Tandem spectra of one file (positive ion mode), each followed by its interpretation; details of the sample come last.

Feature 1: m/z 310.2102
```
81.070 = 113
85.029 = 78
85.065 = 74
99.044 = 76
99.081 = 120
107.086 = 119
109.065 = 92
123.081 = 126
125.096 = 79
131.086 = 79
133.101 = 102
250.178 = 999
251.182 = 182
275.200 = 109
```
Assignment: Tentative composition C18H29O4+. The selected precursor is its M+1 isotope peak. RT 3.3 min.

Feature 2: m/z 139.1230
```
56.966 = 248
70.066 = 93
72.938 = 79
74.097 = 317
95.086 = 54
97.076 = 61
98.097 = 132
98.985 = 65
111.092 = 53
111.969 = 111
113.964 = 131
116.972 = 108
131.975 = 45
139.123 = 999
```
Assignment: Tentative composition C8H15N2+. The call may need more than this one scan. RT 3.3 min.

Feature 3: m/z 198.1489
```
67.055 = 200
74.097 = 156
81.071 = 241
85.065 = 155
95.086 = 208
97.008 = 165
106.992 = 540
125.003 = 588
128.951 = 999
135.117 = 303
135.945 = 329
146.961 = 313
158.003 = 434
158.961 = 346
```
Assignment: Tentative composition C11H20NO2+. This scan alone may not settle the call. Some main peaks are unassigned, so the spectrum may be mixed. RT 3.3 min.

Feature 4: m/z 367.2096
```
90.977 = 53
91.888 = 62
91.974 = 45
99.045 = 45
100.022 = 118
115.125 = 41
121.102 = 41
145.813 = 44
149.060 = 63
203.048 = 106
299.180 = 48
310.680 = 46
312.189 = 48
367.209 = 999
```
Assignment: Tentative composition C18H32NaO6+. This scan alone may not settle the call. RT 3.3 min.

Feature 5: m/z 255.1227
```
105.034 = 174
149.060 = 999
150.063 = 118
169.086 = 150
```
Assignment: [M+H]+ of C13H18O5, probably 2-[2-(2-hydroxyethoxy)ethoxy]ethyl benzoate, O=C(OCCOCCOCCO)c1ccccc1. Likely class: Benzene and substituted derivatives. RT 3.3 min.
Candidates for C13H18O5 [M+H]+, with the chance of each: 2-[2-(2-hydroxyethoxy)ethoxy]ethyl benzoate, O=C(OCCOCCOCCO)c1ccccc1: 0.77; not listed: 0.23

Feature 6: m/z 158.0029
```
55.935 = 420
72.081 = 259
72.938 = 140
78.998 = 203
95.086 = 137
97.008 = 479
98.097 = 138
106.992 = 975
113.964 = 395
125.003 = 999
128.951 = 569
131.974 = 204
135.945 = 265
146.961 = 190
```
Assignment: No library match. No confident formula. RT 3.3 min.

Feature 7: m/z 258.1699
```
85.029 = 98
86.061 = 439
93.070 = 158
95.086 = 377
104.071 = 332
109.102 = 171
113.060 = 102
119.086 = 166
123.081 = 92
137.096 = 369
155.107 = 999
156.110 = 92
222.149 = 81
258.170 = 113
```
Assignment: Likely formula C13H23NO4 ([M+H]+, ion C13H24NO4+). RT 3.4 min.

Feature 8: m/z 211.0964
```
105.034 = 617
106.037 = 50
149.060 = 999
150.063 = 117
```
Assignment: Fragments: 149.060 C9H9O2+, 105.034 C7H5O+. [M+H]+ of C11H14O4, probably 2-(2-Hydroxyethoxy)ethyl benzoate, O=C(OCCOCCO)c1ccccc1. Likely class: Benzene and substituted derivatives. RT 3.4 min.
Candidates for C11H14O4 [M+H]+, with the chance of each: 2-(2-Hydroxyethoxy)ethyl benzoate, O=C(OCCOCCO)c1ccccc1: 0.76; not listed: 0.24

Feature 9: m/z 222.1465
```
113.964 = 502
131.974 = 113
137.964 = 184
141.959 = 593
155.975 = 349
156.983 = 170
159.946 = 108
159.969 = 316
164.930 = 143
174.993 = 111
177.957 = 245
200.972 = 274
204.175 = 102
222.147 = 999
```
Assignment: Likely inorganic or metal-containing ion. RT 3.4 min.

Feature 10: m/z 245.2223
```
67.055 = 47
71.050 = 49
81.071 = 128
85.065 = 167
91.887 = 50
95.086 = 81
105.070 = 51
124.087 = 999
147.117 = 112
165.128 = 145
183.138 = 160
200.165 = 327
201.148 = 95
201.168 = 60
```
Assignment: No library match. No confident formula. Precursor loses C2H7N to 200.165. Small ions: 85.065 C5H9O+. RT 3.4 min.

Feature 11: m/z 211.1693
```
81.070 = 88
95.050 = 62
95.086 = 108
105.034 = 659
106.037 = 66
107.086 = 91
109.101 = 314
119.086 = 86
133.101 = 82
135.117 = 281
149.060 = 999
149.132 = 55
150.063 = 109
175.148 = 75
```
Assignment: Peaks explained: 135.117 C10H15+, 109.101 C8H13+. Likely formula C13H22O2 ([M+H]+, ion C13H23O2+). RT 3.4 min.

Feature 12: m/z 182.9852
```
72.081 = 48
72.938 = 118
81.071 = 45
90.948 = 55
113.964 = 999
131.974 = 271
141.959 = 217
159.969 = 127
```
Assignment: Likely inorganic or metal-containing ion. RT 3.5 min.

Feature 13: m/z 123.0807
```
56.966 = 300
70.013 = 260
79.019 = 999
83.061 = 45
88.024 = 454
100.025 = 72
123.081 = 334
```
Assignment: Likely formula C8H10O ([M+H]+, ion C8H11O+). RT 3.5 min.

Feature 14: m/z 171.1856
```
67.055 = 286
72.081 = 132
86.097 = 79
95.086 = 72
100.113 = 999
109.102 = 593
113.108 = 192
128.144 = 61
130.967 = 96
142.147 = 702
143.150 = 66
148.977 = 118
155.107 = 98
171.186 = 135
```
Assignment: Assigned ions: 113.108 C6H13N2+, 100.113 C6H14N+, 67.055 C5H7+. Likely formula C10H22N2 ([M+H]+, ion C10H23N2+). RT 3.5 min.

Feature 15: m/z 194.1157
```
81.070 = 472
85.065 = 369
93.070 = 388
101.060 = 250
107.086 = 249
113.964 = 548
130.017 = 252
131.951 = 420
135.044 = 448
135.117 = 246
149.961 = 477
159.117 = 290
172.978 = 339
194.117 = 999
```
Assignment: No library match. No confident formula. Small ions: 135.117 C10H15+, 101.060 C5H9O2+, 85.065 C5H9O+, 81.070 C6H9+. RT 3.5 min.

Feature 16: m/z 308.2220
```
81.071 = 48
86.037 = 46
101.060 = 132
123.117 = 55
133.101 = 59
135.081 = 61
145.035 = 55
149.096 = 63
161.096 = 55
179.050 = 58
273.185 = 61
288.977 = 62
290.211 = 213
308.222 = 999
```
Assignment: Fragment formulas: 149.096 C10H13O+, 135.081 C9H11O+, 101.060 C5H9O2+. The ion is C18H30NO3+. RT 3.5 min.

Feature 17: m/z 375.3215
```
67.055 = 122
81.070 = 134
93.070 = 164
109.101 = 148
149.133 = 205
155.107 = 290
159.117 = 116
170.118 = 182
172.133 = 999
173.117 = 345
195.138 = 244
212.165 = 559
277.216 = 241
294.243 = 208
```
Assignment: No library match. Candidate ion formulas, none certain: C20H43N2O4+ (82% of fragment height). Under C20H43N2O4+: peaks explained: 173.117 C9H17O3+, 172.133 C9H18NO2+. RT 3.5 min.

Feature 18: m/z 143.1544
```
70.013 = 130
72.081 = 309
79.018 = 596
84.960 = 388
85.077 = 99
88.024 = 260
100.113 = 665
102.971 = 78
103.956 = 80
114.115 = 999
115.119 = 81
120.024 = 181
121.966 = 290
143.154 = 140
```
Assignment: Assigned ions: 100.113 C6H14N+, 85.077 C4H9N2+, 72.081 C4H10N+. Likely formula C8H18N2 ([M+H]+, ion C8H19N2+). RT 3.6 min.

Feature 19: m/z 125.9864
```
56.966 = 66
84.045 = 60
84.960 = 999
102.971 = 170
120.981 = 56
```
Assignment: Likely calcium adduct ion: CaC3H4NO2+. RT 3.6 min.

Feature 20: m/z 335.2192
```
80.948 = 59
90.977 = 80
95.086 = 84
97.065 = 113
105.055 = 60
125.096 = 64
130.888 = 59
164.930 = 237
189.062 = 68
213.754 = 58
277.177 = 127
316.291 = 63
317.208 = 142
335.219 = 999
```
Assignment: The ion is C18H32NaO4+. This scan alone may not settle the call. RT 3.6 min.

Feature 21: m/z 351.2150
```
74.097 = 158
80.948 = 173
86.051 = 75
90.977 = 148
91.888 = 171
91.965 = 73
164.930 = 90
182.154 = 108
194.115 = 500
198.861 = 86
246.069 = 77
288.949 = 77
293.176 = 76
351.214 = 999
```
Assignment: Tentative composition C18H32NaO5+. Another ion of the same compound would help confirm this. RT 3.7 min.

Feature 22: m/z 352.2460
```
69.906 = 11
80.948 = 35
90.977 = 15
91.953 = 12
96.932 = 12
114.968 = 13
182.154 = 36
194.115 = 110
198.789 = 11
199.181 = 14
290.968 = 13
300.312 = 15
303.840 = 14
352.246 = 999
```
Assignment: Tentative composition C18H35NNaO4+. Another ion of the same compound would help confirm this. RT 3.7 min.

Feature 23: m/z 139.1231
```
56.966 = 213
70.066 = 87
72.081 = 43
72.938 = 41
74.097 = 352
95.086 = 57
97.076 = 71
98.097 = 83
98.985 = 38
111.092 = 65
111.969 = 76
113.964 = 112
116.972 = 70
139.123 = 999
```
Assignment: The ion is C8H15N2+. This scan alone may not settle the call. RT 3.7 min.
Candidates for C8H14N2 [M+H]+, with the chance of each: 3-(diethylamino)but-2-enenitrile, CCN(CC)C(C)=CC#N: 0.28; not listed: 0.72

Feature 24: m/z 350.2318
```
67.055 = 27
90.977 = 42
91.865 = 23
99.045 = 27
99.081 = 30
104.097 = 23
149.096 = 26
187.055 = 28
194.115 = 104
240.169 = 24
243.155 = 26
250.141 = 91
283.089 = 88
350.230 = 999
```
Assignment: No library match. No confident formula. Small ions: 149.096 C10H13O+, 99.081 C6H11O+, 99.045 C5H7O2+. RT 3.7 min.

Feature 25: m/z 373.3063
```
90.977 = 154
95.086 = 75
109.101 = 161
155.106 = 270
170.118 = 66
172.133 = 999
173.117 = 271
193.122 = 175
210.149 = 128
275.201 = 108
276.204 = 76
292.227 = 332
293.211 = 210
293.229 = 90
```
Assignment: Tentative composition C20H41N2O4+. Another ion of the same compound would help confirm this. RT 3.7 min.

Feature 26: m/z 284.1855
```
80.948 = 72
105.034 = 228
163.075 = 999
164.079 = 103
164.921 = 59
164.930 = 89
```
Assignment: Likely formula C15H22O4 ([M+NH4]+, ion C15H26NO4+). Some main peaks are unassigned, so the spectrum may be mixed. RT 3.7 min.

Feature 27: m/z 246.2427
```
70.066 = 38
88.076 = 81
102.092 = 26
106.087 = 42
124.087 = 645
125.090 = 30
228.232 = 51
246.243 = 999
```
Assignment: The ion is C14H32NO2+. RT 3.7 min.

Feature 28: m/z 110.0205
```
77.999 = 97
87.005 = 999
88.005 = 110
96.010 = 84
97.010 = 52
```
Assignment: Likely magnesium adduct ion: MgC2H4N3O+. This scan alone may not settle the call. RT 3.7 min.

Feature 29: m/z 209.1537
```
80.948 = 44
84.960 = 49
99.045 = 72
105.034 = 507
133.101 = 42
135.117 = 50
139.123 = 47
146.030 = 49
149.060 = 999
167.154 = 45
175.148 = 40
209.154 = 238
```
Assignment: Fragments: 105.034 C7H5O+, 99.045 C5H7O2+. Tentative composition C13H21O2+. Some main peaks are unassigned, so the spectrum may be mixed. RT 3.7 min.

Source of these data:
Sample origin: Homo sapiens
Acquired on: Q Exactive
Study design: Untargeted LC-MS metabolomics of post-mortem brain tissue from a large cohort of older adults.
Material: brain tissue
Project: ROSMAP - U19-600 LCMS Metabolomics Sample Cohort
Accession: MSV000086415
